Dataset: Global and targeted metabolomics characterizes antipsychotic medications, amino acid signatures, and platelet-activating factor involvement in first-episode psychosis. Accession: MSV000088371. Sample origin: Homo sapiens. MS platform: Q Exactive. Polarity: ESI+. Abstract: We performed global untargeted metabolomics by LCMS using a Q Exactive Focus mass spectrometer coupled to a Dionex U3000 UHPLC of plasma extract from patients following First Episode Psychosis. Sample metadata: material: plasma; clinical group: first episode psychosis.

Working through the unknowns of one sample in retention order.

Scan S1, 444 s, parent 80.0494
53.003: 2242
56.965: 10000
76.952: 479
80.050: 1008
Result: Best ion formula, uncertain: C5H6N+. This scan alone may not settle the call. Some main peaks are unassigned, so the spectrum may be mixed.

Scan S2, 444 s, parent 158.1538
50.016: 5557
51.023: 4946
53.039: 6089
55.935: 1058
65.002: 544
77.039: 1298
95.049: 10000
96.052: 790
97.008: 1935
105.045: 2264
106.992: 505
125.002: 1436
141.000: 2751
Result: Best ion formula, uncertain: C9H20NO+. This spectrum alone may not be enough to confirm it. Some main peaks are unassigned, so the spectrum may be mixed.

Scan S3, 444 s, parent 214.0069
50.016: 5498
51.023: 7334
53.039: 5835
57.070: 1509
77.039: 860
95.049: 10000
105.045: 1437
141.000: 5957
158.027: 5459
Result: Formula: undetermined. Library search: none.

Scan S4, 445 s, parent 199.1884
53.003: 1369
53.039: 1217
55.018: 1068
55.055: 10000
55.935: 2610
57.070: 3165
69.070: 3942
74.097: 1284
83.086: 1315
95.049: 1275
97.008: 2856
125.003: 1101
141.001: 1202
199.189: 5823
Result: C12H24NO+; most likely C12H23NO as [M+H]+. No structure assigned. The selected precursor is its M+1 isotope peak.

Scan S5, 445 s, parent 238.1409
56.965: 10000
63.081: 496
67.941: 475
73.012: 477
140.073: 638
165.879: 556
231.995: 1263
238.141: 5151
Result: Best ion formula, uncertain: C11H21NNaO3+. This ion alone may not settle the call. Some main peaks are unassigned, so the spectrum may be mixed.

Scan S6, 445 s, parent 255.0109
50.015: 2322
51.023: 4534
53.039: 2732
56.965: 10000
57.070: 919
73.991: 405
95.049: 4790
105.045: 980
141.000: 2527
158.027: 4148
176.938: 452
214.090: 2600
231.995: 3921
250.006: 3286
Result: Fragments with one fitting formula: 53.039 C4H5+, 51.023 C4H3+. Formula: undetermined. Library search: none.

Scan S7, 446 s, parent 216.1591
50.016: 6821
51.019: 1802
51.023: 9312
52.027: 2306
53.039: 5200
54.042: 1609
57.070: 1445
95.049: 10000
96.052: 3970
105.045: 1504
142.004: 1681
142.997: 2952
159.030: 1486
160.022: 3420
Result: Best ion formula, uncertain: C11H22NO3+.
Peaks:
  50.016 = C4H2+•
  51.023 = C4H3+ (loss of C7H19NO3)
  53.039 = C4H5+ (loss of C7H17NO3)
  57.070 = C4H9+ (loss of C7H13NO3)
  95.049 = C6H7O+ (loss of C5H15NO2)

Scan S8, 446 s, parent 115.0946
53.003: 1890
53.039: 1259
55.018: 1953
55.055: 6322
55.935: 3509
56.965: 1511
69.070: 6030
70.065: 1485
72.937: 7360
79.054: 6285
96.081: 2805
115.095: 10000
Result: Ion formula C6H12NO+; adduct and structure open. The selected precursor is its M+1 isotope peak.

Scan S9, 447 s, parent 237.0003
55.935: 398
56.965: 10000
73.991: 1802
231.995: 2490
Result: Likely calcium adduct ion: CaC8H9N2O2S+.

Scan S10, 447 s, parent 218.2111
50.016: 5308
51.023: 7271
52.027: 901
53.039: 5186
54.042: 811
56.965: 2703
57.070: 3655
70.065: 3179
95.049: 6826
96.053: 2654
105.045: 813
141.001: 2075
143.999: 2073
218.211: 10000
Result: Best ion formula, uncertain: C12H28NO2+.

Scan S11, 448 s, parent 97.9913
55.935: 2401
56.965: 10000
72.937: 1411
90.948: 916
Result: Reads as inorganic or metal-containing ion.

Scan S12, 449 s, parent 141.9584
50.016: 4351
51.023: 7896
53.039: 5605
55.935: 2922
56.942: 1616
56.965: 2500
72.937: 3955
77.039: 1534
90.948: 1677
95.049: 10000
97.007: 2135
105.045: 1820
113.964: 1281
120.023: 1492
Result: Likely iron adduct ion: FeC3H4NO2+.

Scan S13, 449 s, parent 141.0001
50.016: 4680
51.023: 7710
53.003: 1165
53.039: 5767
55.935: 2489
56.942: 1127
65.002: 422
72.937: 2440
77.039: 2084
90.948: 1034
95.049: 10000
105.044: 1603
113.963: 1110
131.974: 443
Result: Ion formula C6H5O2S+; adduct and structure open. Likely class: Benzene and substituted derivatives.
Peaks:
  50.016 = C4H2+•
  51.023 = C4H3+ (loss of C2H2O2S)
  53.003 = C3HO+ (loss of C3H4OS)
  53.039 = C4H5+ (loss of C2O2S)
  65.002 = C4HO+ (loss of C2H4OS)
  77.039 = C6H5+ (loss of O2S)

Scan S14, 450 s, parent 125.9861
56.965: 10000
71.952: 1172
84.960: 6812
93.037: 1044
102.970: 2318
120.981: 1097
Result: Reads as inorganic or metal-containing ion.

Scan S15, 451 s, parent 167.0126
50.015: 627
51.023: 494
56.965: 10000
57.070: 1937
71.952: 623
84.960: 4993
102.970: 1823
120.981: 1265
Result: Reads as inorganic or metal-containing ion.

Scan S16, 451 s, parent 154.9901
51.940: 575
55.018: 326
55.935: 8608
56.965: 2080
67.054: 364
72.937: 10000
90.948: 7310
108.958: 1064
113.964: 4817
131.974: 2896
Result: Reads as inorganic or metal-containing ion.

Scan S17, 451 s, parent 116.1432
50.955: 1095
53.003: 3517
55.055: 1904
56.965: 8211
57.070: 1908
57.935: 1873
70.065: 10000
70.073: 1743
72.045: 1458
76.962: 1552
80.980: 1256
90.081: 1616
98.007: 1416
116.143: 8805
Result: Ion formula C7H18N+; adduct and structure open. This scan alone may not settle the call.

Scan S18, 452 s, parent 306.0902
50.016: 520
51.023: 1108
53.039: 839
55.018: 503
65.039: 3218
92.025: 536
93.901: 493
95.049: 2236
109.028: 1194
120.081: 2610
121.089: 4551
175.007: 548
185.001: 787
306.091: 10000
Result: Likely 4-[[4-(dimethylamino)phenyl]diazenyl]benzenesulfonic acid, CN(C)c1ccc(N=Nc2ccc(S(=O)(=O)O)cc2)cc1 (C14H15N3O3S, [M+H]+).
Candidates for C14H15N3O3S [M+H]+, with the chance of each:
  4-[[4-(dimethylamino)phenyl]diazenyl]benzenesulfonic acid, CN(C)c1ccc(N=Nc2ccc(S(=O)(=O)O)cc2)cc1, p=73%
  not listed, p=27%
Peaks:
  50.016 = C4H2+•
  51.023 = C4H3+
  53.039 = C4H5+
  55.018 = C3H3O+
  65.039 = C5H5+
  92.025 = C4H2N3+
  95.049 = C6H7O+
  109.028 = C6H5O2+ (loss of C8H11N3OS)
  120.081 = C8H10N+ (loss of C6H6N2O3S)
  121.089 = C8H11N+•
  185.001 = C6H5N2O3S+ (loss of C8H11N)
  306.091 = C14H16N3O3S+ precursor

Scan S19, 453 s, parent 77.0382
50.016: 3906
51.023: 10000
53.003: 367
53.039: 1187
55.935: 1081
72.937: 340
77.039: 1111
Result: Tentatively Phenol, Oc1ccccc1 (C6H6O, [M+H-H2O]+).
Candidates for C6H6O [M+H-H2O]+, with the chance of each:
  Phenol, Oc1ccccc1, p=68%
  not listed, p=32%
Peaks:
  50.016 = C4H2+•
  51.023 = C4H3+ (loss of C2H2)
  77.039 = C6H5+ precursor

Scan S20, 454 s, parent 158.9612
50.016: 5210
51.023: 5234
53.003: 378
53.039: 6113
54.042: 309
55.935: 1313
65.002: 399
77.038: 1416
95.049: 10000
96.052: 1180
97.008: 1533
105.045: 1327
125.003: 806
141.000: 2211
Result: Formula: undetermined. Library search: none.

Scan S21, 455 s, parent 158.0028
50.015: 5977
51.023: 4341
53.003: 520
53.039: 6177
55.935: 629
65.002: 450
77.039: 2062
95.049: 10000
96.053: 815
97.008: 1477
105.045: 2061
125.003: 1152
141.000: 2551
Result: Formula: undetermined. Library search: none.

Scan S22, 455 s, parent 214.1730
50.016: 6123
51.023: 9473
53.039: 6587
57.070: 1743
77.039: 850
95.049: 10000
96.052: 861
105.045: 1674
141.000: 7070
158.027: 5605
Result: Formula: undetermined. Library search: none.

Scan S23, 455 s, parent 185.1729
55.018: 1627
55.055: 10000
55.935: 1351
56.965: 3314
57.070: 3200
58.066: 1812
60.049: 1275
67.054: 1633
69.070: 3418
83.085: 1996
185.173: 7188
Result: Best ion formula, uncertain: C11H22NO+. The selected precursor is its M+1 isotope peak.

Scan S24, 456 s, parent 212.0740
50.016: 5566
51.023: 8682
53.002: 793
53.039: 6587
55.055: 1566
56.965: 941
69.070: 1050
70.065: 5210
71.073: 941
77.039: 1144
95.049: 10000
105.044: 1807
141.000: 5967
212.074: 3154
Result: Best ion formula, uncertain: C10H14NO2S+.
Candidates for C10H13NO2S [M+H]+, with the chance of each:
  1-(benzenesulfonyl)pyrrolidine, O=S(=O)(c1ccccc1)N1CCCC1, p=44%
  not listed, p=56%
Peaks:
  50.016 = C4H2+•
  51.023 = C4H3+ (loss of C6H11NO2S)
  53.002 = C3HO+ (loss of C7H13NOS)
  53.039 = C4H5+ (loss of C6H9NO2S)
  55.055 = C4H7+ (loss of C6H7NO2S)
  69.070 = C5H9+ (loss of C5H5NO2S)
  70.065 = C4H8N+ (loss of C6H6O2S)
  77.039 = C6H5+ (loss of C4H9NO2S)
  95.049 = C6H7O+ (loss of C4H7NOS)
  141.000 = C6H5O2S+ (loss of C4H9N)
  212.074 = C10H14NO2S+ precursor

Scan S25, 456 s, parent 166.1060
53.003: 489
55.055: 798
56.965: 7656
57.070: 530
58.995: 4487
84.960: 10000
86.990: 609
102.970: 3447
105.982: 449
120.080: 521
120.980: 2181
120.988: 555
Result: Fragments with one fitting formula: 57.070 C4H9+. Formula: undetermined. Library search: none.

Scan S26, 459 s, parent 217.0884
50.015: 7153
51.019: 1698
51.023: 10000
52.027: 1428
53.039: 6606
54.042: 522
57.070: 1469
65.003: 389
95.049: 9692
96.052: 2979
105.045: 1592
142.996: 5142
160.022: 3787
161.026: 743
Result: Fragments with one fitting formula: 95.049 C6H7O+, 57.070 C4H9+, 53.039 C4H5+, 51.023 C4H3+. Tentative formulas, best first: C10H17O3S+ (score 0.17, explains 52%). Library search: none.

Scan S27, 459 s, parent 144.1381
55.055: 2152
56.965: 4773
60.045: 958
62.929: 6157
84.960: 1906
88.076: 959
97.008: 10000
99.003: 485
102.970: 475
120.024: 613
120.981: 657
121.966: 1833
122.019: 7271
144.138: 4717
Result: Ion formula C8H18NO+; adduct and structure open. Some main peaks are unassigned, so the spectrum may be mixed.

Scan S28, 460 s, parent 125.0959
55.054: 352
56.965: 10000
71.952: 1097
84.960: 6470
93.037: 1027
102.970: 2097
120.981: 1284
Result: Ion formula C8H13O+; adduct and structure open. This ion alone may not settle the call. Some main peaks are unassigned, so the spectrum may be mixed.

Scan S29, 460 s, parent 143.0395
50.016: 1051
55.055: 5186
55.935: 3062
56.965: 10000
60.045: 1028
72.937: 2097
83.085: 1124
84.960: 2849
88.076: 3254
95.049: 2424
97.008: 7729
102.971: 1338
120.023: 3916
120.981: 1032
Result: Fragments with one fitting formula: 95.049 C6H7O+. Formula: undetermined. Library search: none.
